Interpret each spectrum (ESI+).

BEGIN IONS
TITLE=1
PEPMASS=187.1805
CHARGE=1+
170.1539 100 C10H20NO+
187.1805 30 precursor
171.1577 20
117.9588 14
116.9516 8
88.0216 6
119.9754 6
99.0805 6 C6H11O+
118.9672 5
END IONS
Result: Ion C10H23N2O+, likely [M+H]+ of C10H22N2O; structure open. A better scan would help confirm this. tR 4.2 min.

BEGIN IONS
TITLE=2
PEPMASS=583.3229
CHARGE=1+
155.0102 100 C3H8O5P+
341.3064 44
98.9842 31 H4O4P+
342.3079 10
97.1011 7 C7H13+
81.0699 7 C6H9+
395.1332 6
359.0161 5
341.3406 5 C22H45O2+
186.2350 5
END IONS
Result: Probably LPI 18:0, C27H53O12P, as [M+H-H2O]+. tR 4.2 min.

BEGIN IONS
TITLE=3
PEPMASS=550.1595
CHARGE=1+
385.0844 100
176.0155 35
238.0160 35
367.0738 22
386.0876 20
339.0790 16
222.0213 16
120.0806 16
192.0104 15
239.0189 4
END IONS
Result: Fragments with one fitting formula: 120.0806 C8H10N+. Commonly read as 120.0806 (phenylalanine immonium), though other structures fit. Formula: undetermined. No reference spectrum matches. tR 4.4 min.

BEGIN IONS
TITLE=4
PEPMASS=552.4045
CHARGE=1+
184.0733 100 C5H15NO4P+
104.1069 72 C5H14NO+
86.0965 18 C5H12N+
120.0808 13 C8H10N+
552.4027 12 precursor
125.0000 10 C2H6O4P+
105.1103 5
END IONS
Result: Ion C28H59NO7P+, likely [M+H]+ of C28H58NO7P; structure open. Likely class: Glycerophospholipids. tR 5.0 min.

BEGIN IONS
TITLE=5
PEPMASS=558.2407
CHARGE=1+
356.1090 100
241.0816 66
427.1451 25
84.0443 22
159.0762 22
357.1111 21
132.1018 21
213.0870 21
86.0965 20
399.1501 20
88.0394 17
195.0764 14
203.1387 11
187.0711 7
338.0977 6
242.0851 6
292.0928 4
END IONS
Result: Fragments with one fitting formula: 159.0762 C6H11N2O3+, 132.1018 C6H14NO2+, 88.0394 C3H6NO2+, 86.0965 C5H12N+, 84.0443 C4H6NO+. Commonly read as 86.0965 (leucine or isoleucine immonium), 84.0443 (glutamate or glutamine fragment), though other structures fit. Formula: undetermined. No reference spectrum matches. tR 5.0 min.

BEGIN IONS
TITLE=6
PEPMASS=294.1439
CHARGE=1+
120.0807 100 C8H10N+
276.1352 33 C14H18N3O3+
166.0863 28 C9H12NO2+
231.1132 15 C13H15N2O2+
83.0604 15 C4H7N2+
84.0445 11 C4H6NO+
277.1146 9
148.0603 7 C5H10NO4+
277.1416 4
END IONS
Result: [M+H]+ of C14H19N3O4; a weak lead is Gln-Phe, NC(=O)CCC(N)C(=O)NC(Cc1ccccc1)C(=O)O or something close to it. Likely class: Carboxylic acids and derivatives. tR 5.0 min.
Structure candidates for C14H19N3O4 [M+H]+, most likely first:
Gln-Phe, NC(=O)CCC(N)C(=O)NC(Cc1ccccc1)C(=O)O: 0.68
something else: 0.32

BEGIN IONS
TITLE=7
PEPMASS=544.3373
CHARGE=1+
104.1070 100 C5H14NO+
184.0732 62 C5H15NO4P+
485.2627 26
86.0965 20 C5H12N+
544.3359 13 precursor
146.9816 9
486.2672 5
124.9998 5 C2H6O4P+
END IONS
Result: A weak lead: LPC 20:4, C28H50NO7P, [M+H]+. tR 5.1 min.

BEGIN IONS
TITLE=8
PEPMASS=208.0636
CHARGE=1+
144.0655 100 C6H10NO3+
98.0600 35 C5H8NO+
145.0692 11
166.0534 9 C5H12NO3S+
121.0841 7
END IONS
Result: [M+H]+ of C7H13NO4S; best candidate, uncertain: N-Acetylmethionine sulfoxide, CC(=O)NC(CCS(C)=O)C(=O)O. Likely class: Carboxylic acids and derivatives. tR 5.1 min.
Structure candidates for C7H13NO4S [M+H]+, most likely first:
N-Acetylmethionine sulfoxide, CC(=O)NC(CCS(C)=O)C(=O)O: 0.64
something else: 0.36

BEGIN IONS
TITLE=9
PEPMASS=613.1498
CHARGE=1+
136.0616 100 C5H6N5+
97.0284 68 C5H5O2+
462.1004 28
348.0703 8
104.0142 7
463.1026 6
268.1032 6
152.0567 5 C5H6N5O+
512.5029 5
85.0417 5
END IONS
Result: Ion C20H26N10O11P+, likely [M+H]+ of C20H25N10O11P; structure open. Likely class: Purine nucleotides. tR 5.2 min.
Structure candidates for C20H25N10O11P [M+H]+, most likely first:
Nc1nc2c(ncn2C2OC(CO)C(OP(=O)(O)OCC3OC(n4cnc5c(N)ncnc54)C(O)C3O)C2O)c(=O)[nH]1: 0.14
Nc1nc2c(ncn2C2OC(CO)C(O)C2OP(=O)(O)OCC2OC(n3cnc4c(N)ncnc43)C(O)C2O)c(=O)[nH]1: 0.10
Nc1nc2c(ncn2C2OC(COP(=O)(O)OC3C(CO)OC(n4cnc5c(N)ncnc54)C3O)C(O)C2O)c(=O)[nH]1: 0.08
something else: 0.68

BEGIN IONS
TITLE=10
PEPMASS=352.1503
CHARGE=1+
159.0765 100 C6H11N2O3+
166.0864 84 C9H12NO2+
141.0657 84 C6H9N2O2+
120.0807 78 C8H10N+
187.0714 57 C7H11N2O4+
102.0551 47 C4H8NO2+
124.0392 27 C6H6NO2+
84.0445 17 C4H6NO+
96.0443 16 C5H6NO+
121.0844 16
142.0694 6
167.0890 5
270.8659 5
178.7981 5
309.1545 5
END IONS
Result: [M+H]+ of C16H21N3O6; a weak lead is Gly-Glu-Phe, NCC(=O)NC(CCC(=O)O)C(=O)NC(Cc1ccccc1)C(=O)O or something close to it. Likely class: Carboxylic acids and derivatives. tR 5.2 min.
Structure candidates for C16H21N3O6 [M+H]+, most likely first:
Gly-Glu-Phe, NCC(=O)NC(CCC(=O)O)C(=O)NC(Cc1ccccc1)C(=O)O: 0.68
Glu-Gly-Phe, NC(CCC(=O)O)C(=O)NCC(=O)NC(Cc1ccccc1)C(=O)O: 0.04
something else: 0.28

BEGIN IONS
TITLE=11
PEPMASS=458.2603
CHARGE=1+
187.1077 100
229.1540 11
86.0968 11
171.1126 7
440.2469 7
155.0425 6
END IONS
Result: Fragments with one fitting formula: 171.1126 C8H15N2O2+, 86.0968 C5H12N+. Formula candidates: C20H36N5O7+ (score 0.13, explains 89%). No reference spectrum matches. tR 5.4 min.

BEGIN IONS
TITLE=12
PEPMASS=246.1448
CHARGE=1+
147.0764 100 C5H11N2O3+
130.0500 59 C5H8NO3+
118.0861 23 C5H12NO2+
246.1424 11 precursor
148.0797 7
160.8543 7
84.0444 6 C4H6NO+
84.0810 5 C5H10N+
107.9935 5
END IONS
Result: Ion C10H20N3O4+, likely [M+H]+ of C10H19N3O4; structure open. Likely class: Carboxylic acids and derivatives. tR 5.5 min.
Structure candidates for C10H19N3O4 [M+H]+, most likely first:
H-Val-Gln-OH, CC(C)C(N)C(=O)NC(CCC(N)=O)C(=O)O: 0.17
5-amino-2-(butan-2-ylcarbamoylamino)-5-oxopentanoic acid, CCC(C)NC(=O)NC(CCC(N)=O)C(=O)O: 0.04
5-amino-2-(tert-butylcarbamoylamino)-5-oxopentanoic acid, CC(C)(C)NC(=O)NC(CCC(N)=O)C(=O)O: 0.04
5-amino-2-(2-aminopentanoylamino)-5-oxopentanoic acid, CCCC(N)C(=O)NC(CCC(N)=O)C(=O)O (in silico): 0.03
5-amino-2-(5-aminopentanoylamino)-5-oxopentanoic acid, NCCCCC(=O)NC(CCC(N)=O)C(=O)O (in silico): 0.03
something else: 0.69

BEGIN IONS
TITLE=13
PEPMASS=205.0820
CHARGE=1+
130.0499 100 C5H8NO3+
148.0603 84 C5H10NO4+
170.0447 69 C7H8NO4+
84.0445 45 C4H6NO+
102.0549 31 C4H8NO2+
141.0659 18 C6H9N2O2+
187.0715 7 C7H11N2O4+
124.0392 6 C6H6NO2+
159.0766 5 C6H11N2O3+
171.0478 5
149.0651 5
131.0531 5
96.0444 4 C5H6NO+
205.0833 4 precursor
103.0585 4
END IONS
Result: [M+H]+ of C7H12N2O5; probably glycyl-glutamate, NCC(=O)NC(CCC(=O)O)C(=O)O or a near isomer. Likely class: Carboxylic acids and derivatives. tR 5.6 min.
Structure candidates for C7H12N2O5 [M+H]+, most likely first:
glycyl-glutamate, NCC(=O)NC(CCC(=O)O)C(=O)O: 0.74
something else: 0.26

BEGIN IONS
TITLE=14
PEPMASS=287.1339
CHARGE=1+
127.0865 100 C6H11N2O+
155.0815 70 C7H11N2O2+
175.1191 60 C6H15N4O2+
271.1765 29
287.1360 13 precursor
230.1131 11 C9H16N3O4+
229.1565 9
156.0855 8
157.1063 7
139.8173 7
112.0866 7 C5H10N3+
173.0914 7 C7H13N2O3+
157.0930 7
130.0659 6 C9H8N+
END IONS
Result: Ion C11H19N4O5+, likely [M+H]+ of C11H18N4O5; structure open. tR 6.0 min.
Structure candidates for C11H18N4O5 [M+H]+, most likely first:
NCC(=O)N1CCCC1C(=O)NCC(=O)NCC(=O)O: 0.14
something else: 0.86

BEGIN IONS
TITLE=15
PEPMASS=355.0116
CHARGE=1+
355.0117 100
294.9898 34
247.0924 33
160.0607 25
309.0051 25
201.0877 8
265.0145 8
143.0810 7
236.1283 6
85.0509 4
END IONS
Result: Mass differences fit CH2O2 to 309.0051, C2H4O2 to 294.9898. Fragments with one fitting formula: 143.0810 C6H11N2O2+. Formula: undetermined. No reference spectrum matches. tR 6.0 min.

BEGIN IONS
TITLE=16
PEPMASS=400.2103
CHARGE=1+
184.0733 100 C5H15NO4P+
146.0600 68 C9H8NO+
104.1069 60 C5H14NO+
400.2089 17 precursor
165.0552 16 C9H9O3+
147.0634 7
86.0966 7 C5H12N+
182.0813 6 C9H12NO3+
382.1978 6 C16H33NO7P+
240.2319 5 C15H30NO+
136.0759 5 C8H10NO+
220.0848 5
END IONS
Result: A weak lead: LPC 8:0;O, C16H34NO8P, [M+H]+. tR 6.0 min.

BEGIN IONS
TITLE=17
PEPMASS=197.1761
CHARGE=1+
123.0916 100 C7H11N2+
197.1761 41 precursor
112.1119 40 C7H14N+
153.1383 19 C9H17N2+
129.1384 16 C7H17N2+
140.0708 9
156.0769 5
124.0955 5
END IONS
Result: Ion C10H21N4+, likely [M+H]+ of C10H20N4; structure open. tR 6.3 min.
Structure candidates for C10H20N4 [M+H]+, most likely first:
N'-(4-imidazol-1-ylbutyl)propane-1,3-diamine, NCCCNCCCCn1ccnc1: 0.43
something else: 0.57

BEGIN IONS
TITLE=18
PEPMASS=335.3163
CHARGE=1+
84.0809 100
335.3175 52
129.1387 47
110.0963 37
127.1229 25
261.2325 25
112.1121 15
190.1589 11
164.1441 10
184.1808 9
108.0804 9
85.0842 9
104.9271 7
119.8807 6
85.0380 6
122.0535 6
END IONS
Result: Fragments with one fitting formula: 129.1387 C7H17N2+, 127.1229 C7H15N2+, 112.1121 C7H14N+, 110.0963 C7H12N+, 108.0804 C7H10N+, 84.0809 C5H10N+. Commonly read as 84.0809 (lysine or pipecolate immonium), though other structures fit. Formula candidates: C20H39N4+ (score 0.46, explains 74%). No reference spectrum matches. tR 6.7 min.

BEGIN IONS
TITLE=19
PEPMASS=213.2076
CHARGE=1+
129.1387 100 C7H17N2+
100.1122 93 C6H14N+
112.1122 91 C7H14N+
85.0761 58 C4H9N2+
213.2065 38 precursor
169.1700 26 C10H21N2+
88.0759 21
126.1280 20 C8H16N+
98.0966 13 C6H12N+
84.0811 9 C5H10N+
130.1421 7
124.1124 6 C8H14N+
110.0714 6 C5H8N3+
156.0768 5
END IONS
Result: Ion C11H25N4+, likely [M+H]+ of C11H24N4; structure open. tR 7.2 min.

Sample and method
Sample origin: Homo sapiens
Mass spectrometer: Q Exactive
Preparation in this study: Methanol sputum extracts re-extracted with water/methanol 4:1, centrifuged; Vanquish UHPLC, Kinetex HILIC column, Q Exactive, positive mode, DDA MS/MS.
Material: sputum
Treatment: tobramycin
Method: HILIC positive DDA Q Exactive
Extract: methanol, then water/methanol 4:1
Clinical group: cystic fibrosis
Data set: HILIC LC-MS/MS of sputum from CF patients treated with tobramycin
